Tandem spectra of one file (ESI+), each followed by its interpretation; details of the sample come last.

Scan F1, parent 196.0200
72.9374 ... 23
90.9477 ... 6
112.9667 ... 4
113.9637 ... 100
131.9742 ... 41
Likely inorganic or metal-containing ion. Observed at 714 s.

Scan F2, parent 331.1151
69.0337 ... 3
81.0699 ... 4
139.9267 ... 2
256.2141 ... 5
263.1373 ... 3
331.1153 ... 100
Best ion formula, uncertain: C16H20NaO6+. Another ion of the same compound would help confirm this. Observed at 269 s.

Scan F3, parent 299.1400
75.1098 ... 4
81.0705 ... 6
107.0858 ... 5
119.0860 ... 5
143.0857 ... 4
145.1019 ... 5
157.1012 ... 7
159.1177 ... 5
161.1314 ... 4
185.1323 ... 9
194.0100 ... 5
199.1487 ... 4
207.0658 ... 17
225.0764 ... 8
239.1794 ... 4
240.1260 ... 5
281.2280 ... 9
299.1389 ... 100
Best ion formula, uncertain: C17H19N2O3+. This spectrum alone may not be enough to confirm it. Observed at 269 s.

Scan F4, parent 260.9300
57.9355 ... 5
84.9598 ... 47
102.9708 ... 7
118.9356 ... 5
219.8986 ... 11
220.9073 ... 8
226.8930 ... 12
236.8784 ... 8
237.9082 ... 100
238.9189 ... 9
Likely inorganic or metal-containing ion. Observed at 719 s.

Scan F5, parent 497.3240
87.9802 ... 7
97.1012 ... 6 [C7H13+]
98.9844 ... 42 [H4O4P+]
155.0105 ... 100 [C3H8O5P+]
368.9141 ... 8
Likely the lipid LPG O-18:1 (C24H49O8P, [M+H]+). Observed at 447 s.

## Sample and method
Species: Rattus norvegicus
Acquired on: Q Exactive
Preparation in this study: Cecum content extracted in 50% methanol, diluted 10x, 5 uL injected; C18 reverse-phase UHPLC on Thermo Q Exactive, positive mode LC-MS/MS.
Sample: extract: 50% MeOH; material: cecum; setting: site MI; method: C18 reverse phase, positive mode, Q Exactive
Project: CMI - SEED - Cecum Metabolomics
